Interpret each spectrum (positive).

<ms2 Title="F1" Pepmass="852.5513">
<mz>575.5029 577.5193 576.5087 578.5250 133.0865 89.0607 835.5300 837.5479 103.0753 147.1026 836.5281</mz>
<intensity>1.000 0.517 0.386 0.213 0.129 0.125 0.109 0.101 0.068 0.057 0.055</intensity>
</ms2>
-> Losses from the precursor: NH3 to 835.5300. Low-mass fragments fit 89.0607 C4H9O2+. No confident formula. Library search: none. Observed at 213 s. Energy setting: 20.

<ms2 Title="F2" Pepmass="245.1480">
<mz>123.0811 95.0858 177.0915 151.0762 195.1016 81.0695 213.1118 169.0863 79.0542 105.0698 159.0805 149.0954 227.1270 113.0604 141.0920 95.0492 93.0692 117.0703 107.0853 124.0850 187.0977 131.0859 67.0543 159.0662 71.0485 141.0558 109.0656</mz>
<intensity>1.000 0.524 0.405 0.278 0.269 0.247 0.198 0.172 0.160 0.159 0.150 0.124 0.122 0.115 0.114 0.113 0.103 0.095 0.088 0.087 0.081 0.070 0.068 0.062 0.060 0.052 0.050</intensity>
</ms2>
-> Formula candidates: C11H21N2O4+ (93% of fragment height). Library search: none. Observed at 215 s. Energy setting: 20.

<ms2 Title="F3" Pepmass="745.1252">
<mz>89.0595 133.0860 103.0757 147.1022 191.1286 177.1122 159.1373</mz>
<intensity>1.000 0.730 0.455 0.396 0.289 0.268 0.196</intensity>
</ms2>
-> Low-mass fragments fit 89.0595 C4H9O2+. Often a marker: 89.0595 (polyethylene glycol unit); isomers are possible. Formula candidates: C33H29O20+ (100% of fragment height). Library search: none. The spectrum may be mixed. Observed at 216 s. Energy setting: 20.

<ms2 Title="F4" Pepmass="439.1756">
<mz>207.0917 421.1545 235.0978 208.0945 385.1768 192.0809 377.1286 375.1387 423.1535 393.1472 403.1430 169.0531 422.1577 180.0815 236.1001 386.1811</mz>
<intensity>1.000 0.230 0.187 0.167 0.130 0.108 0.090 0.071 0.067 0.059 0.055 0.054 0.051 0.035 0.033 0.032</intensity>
<ann>"C14H11N2+" "" "C14H11N4+" "" "" "C14H10N+" "" "" "" "" "" "C6H9N4S+" "" "" "" ""</ann>
</ms2>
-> Tentative composition C25H23N6S+. Observed at 216 s. Energy setting: 20.

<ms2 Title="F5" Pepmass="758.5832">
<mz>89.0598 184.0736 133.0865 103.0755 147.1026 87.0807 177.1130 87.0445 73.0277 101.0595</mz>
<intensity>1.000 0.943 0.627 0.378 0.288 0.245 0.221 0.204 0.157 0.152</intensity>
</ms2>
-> Low-mass fragments fit 89.0598 C4H9O2+, 87.0445 C4H7O2+, 73.0277 C3H5O2+. Often a marker: 89.0598 (polyethylene glycol unit); isomers are possible. No confident formula. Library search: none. Observed at 223 s. Energy setting: 20.

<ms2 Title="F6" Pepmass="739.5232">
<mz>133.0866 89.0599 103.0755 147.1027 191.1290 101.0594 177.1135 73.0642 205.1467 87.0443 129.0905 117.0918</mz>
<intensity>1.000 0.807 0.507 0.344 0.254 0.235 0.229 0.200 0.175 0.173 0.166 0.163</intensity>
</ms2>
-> Low-mass fragments fit 89.0599 C4H9O2+, 87.0443 C4H7O2+. Often a marker: 89.0599 (polyethylene glycol unit); isomers are possible. No confident formula. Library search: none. The spectrum may be mixed. Observed at 228 s. Energy setting: 20.

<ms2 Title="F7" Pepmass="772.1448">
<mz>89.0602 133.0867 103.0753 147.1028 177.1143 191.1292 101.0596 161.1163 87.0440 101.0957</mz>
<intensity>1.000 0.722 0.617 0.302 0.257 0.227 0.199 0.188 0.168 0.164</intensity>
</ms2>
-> Low-mass fragments fit 89.0602 C4H9O2+, 87.0440 C4H7O2+. Often a marker: 89.0602 (polyethylene glycol unit); isomers are possible. No confident formula. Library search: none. The spectrum may be mixed. Observed at 230 s. Energy setting: 20.

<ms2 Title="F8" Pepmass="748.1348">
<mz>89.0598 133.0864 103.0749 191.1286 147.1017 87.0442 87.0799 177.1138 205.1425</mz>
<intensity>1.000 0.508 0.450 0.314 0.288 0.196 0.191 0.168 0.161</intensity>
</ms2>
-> Low-mass fragments fit 89.0598 C4H9O2+, 87.0442 C4H7O2+. Often a marker: 89.0598 (polyethylene glycol unit); isomers are possible. No confident formula. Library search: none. The spectrum may be mixed. Observed at 230 s. Energy setting: 20.

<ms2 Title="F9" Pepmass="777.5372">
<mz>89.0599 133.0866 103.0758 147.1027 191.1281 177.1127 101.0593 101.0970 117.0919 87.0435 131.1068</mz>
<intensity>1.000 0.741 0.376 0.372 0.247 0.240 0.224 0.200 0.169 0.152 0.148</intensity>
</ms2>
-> Low-mass fragments fit 89.0599 C4H9O2+, 87.0435 C4H7O2+. Often a marker: 89.0599 (polyethylene glycol unit); isomers are possible. No confident formula. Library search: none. The spectrum may be mixed. Observed at 231 s. Energy setting: 20.

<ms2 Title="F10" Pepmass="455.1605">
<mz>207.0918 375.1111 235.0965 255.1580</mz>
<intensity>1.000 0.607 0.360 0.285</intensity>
<ann>"" "C20H16ClN6+ (C2H8O3 lost)" "" "C10H19N6O2+"</ann>
</ms2>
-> Tentative composition C22H24ClN6O3+. Observed at 232 s. Energy setting: 20.

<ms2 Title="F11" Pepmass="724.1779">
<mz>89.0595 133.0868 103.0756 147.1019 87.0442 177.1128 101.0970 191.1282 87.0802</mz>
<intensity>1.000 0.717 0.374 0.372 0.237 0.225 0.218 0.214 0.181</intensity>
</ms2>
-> Low-mass fragments fit 89.0595 C4H9O2+, 87.0442 C4H7O2+. Often a marker: 89.0595 (polyethylene glycol unit); isomers are possible. Formula candidates: C24H38NO24+ (100% of fragment height). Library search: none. The spectrum may be mixed. Observed at 233 s. Energy setting: 20.

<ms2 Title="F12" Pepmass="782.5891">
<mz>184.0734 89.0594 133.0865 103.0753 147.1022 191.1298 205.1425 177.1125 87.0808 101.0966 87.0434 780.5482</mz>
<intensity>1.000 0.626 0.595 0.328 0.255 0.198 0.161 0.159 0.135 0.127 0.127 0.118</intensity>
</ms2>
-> Low-mass fragments fit 89.0594 C4H9O2+, 87.0434 C4H7O2+. Often a marker: 89.0594 (polyethylene glycol unit); isomers are possible. No confident formula. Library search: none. The spectrum may be mixed. Observed at 236 s. Energy setting: 20.

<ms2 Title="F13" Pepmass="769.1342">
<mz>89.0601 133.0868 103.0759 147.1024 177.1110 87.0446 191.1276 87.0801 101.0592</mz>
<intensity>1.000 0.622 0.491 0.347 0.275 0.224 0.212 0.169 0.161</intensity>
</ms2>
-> Low-mass fragments fit 89.0601 C4H9O2+, 87.0446 C4H7O2+. Often a marker: 89.0601 (polyethylene glycol unit); isomers are possible. No confident formula. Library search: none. The spectrum may be mixed. Observed at 239 s. Energy setting: 20.

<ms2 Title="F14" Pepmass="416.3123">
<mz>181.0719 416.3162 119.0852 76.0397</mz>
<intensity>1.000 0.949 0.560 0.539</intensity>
<ann>"" "precursor" "C9H11+" "C2H6NO2+"</ann>
</ms2>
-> Ion formula C26H42NO3+; adduct and structure open. Class: Steroids and steroid derivatives. This scan alone may not settle the call. Observed at 241 s. Energy setting: 20.
Possible structures for C26H43NO4 [M+H-H2O]+ (probability): Glycolithocholic acid, CC(CCC(=O)NCC(=O)O)C1CCC2C3CCC4CC(O)CCC4(C)C3CCC12C (30%) | something else (70%)

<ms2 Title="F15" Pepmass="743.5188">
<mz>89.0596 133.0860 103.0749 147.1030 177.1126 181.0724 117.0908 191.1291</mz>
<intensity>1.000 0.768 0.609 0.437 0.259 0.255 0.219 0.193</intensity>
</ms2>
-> Low-mass fragments fit 89.0596 C4H9O2+. Often a marker: 89.0596 (polyethylene glycol unit); isomers are possible. Formula candidates: C37H75O14+ (100% of fragment height). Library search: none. The spectrum may be mixed. Observed at 242 s. Energy setting: 20.

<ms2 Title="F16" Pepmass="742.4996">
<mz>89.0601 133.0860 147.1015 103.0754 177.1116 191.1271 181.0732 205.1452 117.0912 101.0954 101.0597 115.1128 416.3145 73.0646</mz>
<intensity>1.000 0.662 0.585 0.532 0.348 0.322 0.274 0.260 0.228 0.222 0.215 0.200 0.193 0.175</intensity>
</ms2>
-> Low-mass fragments fit 89.0601 C4H9O2+. Often a marker: 89.0601 (polyethylene glycol unit); isomers are possible. Formula candidates: C40H73NO9P+ (100% of fragment height). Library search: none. The spectrum may be mixed. Observed at 242 s. Energy setting: 20.

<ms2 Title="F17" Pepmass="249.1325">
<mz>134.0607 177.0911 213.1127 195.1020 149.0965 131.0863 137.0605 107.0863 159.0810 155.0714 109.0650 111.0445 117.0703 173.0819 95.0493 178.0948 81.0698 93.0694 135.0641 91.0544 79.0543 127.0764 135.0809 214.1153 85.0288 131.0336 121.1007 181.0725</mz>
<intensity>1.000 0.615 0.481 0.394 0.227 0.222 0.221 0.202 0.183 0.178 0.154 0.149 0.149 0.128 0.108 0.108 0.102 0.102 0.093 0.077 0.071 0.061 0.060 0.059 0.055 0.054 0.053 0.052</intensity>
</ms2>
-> Losses from the precursor: 2 H2O to 213.1127, 3 H2O to 195.1020. Low-mass fragments fit 131.0863 C10H11+, 107.0863 C8H11+, 85.0288 C4H5O2+. No confident formula. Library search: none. Observed at 242 s. Energy setting: 20.

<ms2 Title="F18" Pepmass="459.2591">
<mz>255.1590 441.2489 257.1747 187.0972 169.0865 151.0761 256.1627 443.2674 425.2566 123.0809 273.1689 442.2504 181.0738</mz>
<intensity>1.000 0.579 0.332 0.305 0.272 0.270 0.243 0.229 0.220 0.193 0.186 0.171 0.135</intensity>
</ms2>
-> Losses from the precursor: H2O to 441.2489. Formula candidates: C22H36N4NaO5+ (94% of fragment height). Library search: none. Observed at 244 s. Energy setting: 20.

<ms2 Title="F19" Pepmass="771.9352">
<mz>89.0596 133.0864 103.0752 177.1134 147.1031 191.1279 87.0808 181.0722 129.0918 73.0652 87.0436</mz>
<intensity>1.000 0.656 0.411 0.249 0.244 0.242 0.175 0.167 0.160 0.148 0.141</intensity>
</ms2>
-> Low-mass fragments fit 89.0596 C4H9O2+, 87.0436 C4H7O2+. Often a marker: 89.0596 (polyethylene glycol unit); isomers are possible. No confident formula. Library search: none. The spectrum may be mixed. Observed at 245 s. Energy setting: 20.

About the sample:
Sample origin: Homo sapiens
Mass spectrometer: Bruker Impact II QqTOF
Sample: material: serum; clinical group: compensated NAFLD-related cirrhosis; method: HILIC; SeQuant ZIC-pHILIC Column; Bruker Impact II QqTOF; chromatography: HILIC; SeQuant ZIC-pHILIC Column
Title: Cirrhosis-related metabolomics study
Repository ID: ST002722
